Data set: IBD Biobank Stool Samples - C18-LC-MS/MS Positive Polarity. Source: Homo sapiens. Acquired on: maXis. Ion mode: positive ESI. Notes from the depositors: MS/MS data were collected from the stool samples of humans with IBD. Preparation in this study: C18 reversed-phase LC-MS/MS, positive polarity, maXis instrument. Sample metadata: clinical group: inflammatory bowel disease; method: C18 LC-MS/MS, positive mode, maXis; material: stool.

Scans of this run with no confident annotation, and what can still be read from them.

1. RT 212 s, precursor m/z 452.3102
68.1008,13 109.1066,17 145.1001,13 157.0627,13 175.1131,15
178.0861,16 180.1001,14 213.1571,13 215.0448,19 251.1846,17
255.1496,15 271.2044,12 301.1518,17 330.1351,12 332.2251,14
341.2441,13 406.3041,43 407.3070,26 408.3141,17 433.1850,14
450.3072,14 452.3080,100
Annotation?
Neutral losses: CH2O2 to 406.3041. Formula: undetermined. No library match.

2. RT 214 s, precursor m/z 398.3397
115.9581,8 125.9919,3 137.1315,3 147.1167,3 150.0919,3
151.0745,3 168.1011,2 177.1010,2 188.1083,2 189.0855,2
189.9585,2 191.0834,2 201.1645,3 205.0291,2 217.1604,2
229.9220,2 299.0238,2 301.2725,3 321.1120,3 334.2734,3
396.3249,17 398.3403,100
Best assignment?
Low-mass fragments fit 150.0919 C9H12NO+, 147.1167 C11H15+. Formula: undetermined. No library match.

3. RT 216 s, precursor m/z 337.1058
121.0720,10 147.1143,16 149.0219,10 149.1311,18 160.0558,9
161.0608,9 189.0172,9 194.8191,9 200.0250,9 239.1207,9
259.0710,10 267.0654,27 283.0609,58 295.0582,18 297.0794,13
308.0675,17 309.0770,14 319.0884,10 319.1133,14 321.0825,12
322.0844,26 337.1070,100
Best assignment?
Neutral losses: C3H6 to 295.0582. Fragments: 295.0582 C17H11O5+, 283.0609 C16H11O5+, 267.0654 C16H11O4+. C20H17O5+; most likely C20H16O5 as [M+H]+. No structure assigned.

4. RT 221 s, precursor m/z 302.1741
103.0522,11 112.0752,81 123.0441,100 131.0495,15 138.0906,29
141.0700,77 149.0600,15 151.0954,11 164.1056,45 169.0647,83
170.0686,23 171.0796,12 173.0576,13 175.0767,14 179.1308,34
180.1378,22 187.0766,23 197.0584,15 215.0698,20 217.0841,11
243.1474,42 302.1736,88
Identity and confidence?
Fragment formulas: 169.0647 C12H9O+, 123.0441 C7H7O2+. C18H24NO3+; most likely C18H23NO3 as [M+H]+. No structure assigned. (p = 0.85).
Ranked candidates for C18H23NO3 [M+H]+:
O=C(C=CC=CCCc1ccc(O)c(O)c1)N1CCCCC1 (in silico) 0.17
none of these 0.83

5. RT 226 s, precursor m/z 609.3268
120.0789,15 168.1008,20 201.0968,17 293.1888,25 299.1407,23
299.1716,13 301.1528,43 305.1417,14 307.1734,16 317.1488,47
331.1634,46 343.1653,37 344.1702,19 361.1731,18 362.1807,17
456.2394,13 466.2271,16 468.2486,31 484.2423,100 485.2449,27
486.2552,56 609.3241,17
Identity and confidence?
Tentative composition C33H45N4O7+. This spectrum alone may not be enough to confirm it. (p = 0.53)

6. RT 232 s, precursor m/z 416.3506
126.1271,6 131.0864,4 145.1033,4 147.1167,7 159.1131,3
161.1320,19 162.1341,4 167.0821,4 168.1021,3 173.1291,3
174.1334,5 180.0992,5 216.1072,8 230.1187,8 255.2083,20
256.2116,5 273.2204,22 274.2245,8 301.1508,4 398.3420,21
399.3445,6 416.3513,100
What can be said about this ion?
Neutral losses: H2O to 398.3420. Tentatively Tomatidine, CC1CCC2(NC1)OC1CC3C4CCC5CC(O)CCC5(C)C4CCC3(C)C1C2C (C27H45NO2, [M+H]+).

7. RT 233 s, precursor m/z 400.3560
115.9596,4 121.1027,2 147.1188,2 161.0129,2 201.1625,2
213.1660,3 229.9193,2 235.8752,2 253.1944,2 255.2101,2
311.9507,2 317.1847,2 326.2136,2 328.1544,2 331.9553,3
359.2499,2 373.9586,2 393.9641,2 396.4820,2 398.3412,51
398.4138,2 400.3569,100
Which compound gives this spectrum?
Tentative composition C27H46NO+.

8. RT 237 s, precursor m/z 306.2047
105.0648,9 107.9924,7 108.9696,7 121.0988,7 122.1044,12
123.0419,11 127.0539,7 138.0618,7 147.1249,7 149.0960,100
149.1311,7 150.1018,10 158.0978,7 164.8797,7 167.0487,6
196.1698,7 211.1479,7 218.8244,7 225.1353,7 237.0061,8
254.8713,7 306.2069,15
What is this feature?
Main product ions: 149.1311 C11H17+, 149.0960 C10H13O+. Tentative composition C18H28NO3+. (p = 0.54)

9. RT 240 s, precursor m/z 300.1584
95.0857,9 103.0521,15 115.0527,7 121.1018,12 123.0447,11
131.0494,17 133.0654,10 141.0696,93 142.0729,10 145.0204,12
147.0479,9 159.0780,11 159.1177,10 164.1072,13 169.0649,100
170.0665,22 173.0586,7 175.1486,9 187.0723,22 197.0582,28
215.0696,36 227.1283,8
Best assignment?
Fragments: 215.0696 C13H11O3+, 169.0649 C12H9O+, 141.0696 C11H9+. Tentatively O=C(C=CC=CC=Cc1ccc(O)c(O)c1)N1CCCCC1 (C18H21NO3, [M+H]+). (p = 0.64).
Ranked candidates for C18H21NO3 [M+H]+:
O=C(C=CC=CC=Cc1ccc(O)c(O)c1)N1CCCCC1 0.64
none of these 0.36

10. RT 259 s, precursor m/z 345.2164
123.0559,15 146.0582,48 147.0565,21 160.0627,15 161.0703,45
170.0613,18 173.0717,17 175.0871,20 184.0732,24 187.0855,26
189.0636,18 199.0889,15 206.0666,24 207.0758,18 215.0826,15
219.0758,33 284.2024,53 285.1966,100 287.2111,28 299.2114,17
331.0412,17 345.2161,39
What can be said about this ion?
Neutral losses: CH2O2 to 299.2114, C2H4O2 to 285.1966. Main product ions: 285.1966 C18H25N2O+, 284.2024 C19H26NO+, 161.0703 C9H9N2O+. C20H29N2O3+; most likely C20H28N2O3 as [M+H]+. No structure assigned. (p = 0.75)

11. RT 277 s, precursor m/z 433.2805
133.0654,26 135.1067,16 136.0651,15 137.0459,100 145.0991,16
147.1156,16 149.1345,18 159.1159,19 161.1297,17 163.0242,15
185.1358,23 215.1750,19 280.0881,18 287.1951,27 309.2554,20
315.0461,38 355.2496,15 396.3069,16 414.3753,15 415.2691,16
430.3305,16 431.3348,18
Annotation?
Neutral losses: H2O to 415.2691. Formula: undetermined. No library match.

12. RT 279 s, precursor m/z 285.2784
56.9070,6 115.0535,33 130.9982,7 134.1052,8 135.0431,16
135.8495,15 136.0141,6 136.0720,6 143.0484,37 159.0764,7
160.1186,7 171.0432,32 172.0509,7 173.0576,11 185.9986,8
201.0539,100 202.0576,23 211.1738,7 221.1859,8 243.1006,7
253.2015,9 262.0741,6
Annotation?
Tentative composition C18H37O2+. Some main peaks are unassigned, so the spectrum may be mixed.

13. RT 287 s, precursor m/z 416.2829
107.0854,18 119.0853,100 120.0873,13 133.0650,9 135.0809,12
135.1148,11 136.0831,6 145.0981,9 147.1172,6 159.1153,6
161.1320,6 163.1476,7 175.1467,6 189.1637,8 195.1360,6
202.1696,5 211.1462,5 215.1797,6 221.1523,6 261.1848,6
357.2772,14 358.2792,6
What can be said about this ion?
Tentatively ChenoDeoxyCholic acid, CC(CCC(=O)O)C1CCC2C3C(O)CC4CC(O)CCC4(C)C3CCC12C or a related isomer (C24H40O4, [M+Na]+). The selected precursor is its M+1 isotope peak. (p = 0.52)

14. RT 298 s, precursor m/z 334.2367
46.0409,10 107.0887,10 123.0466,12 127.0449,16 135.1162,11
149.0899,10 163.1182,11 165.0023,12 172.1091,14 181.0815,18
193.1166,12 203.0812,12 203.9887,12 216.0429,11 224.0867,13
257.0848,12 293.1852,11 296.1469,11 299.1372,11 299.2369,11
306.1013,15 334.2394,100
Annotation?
Tentative composition C20H32NO3+. Some main peaks are unassigned, so the spectrum may be mixed.

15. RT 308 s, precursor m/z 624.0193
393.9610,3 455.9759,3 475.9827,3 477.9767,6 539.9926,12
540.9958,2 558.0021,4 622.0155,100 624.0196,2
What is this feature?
Likely inorganic or metal-containing ion. (p = 0.80)

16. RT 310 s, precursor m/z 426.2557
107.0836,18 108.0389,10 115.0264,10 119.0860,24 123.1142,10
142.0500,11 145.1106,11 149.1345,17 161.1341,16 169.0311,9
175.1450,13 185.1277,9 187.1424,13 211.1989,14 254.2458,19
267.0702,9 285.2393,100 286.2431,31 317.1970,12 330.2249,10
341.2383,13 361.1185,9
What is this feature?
Neutral losses: C2H8NO4P to 285.2393. Low-mass fragments fit 142.0500 C6H8NO3+, 119.0860 C9H11+. Formula: undetermined. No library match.

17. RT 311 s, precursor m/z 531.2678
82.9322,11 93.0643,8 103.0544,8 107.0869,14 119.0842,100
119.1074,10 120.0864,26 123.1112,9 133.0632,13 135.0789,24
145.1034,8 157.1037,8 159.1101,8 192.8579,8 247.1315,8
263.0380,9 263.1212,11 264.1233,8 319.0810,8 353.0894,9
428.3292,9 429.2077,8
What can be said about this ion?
Low-mass fragments fit 119.1074 C6H15O2+, 103.0544 C8H7+. Formula: undetermined. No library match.

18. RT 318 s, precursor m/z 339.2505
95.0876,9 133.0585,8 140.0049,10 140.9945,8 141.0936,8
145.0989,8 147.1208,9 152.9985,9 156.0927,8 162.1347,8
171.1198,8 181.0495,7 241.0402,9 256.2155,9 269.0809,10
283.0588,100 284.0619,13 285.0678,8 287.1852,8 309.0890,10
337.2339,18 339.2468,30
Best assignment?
Tentative composition C18H36NaO4+. Some main peaks are unassigned, so the spectrum may be mixed.

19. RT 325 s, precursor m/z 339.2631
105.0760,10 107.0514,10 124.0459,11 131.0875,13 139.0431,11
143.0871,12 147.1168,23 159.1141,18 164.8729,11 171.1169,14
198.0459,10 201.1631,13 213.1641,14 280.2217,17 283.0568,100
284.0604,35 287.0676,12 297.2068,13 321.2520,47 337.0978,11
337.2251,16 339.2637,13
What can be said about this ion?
Neutral losses: H2O to 321.2520. Low-mass fragments fit 147.1168 C11H15+. Formula: undetermined. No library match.

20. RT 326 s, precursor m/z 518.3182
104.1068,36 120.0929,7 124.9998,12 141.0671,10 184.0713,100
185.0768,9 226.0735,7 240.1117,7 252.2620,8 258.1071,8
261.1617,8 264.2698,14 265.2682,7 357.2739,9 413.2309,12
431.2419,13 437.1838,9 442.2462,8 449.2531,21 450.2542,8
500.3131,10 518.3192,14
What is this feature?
Low-mass fragments fit 104.1068 C5H14NO+. Often a marker: 104.1068 (choline); isomers are possible. Formula candidates: C24H50NNaO7P+, score 0.19. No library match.

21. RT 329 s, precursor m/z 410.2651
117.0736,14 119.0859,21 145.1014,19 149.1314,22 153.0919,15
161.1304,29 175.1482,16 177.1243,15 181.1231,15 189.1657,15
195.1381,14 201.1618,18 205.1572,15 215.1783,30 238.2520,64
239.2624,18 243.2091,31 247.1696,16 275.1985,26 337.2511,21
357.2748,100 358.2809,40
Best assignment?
Low-mass fragments fit 153.0919 C9H13O2+, 145.1014 C11H13+, 119.0859 C9H11+. Formula: undetermined. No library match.

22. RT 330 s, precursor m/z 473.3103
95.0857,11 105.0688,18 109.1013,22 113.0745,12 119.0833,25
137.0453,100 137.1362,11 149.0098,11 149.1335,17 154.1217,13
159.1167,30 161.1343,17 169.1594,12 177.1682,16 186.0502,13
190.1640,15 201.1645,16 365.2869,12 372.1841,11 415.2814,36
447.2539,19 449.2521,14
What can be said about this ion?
Low-mass fragments fit 169.1594 C11H21O+, 159.1167 C12H15+, 109.1013 C8H13+, 95.0857 C7H11+. Formula: undetermined. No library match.
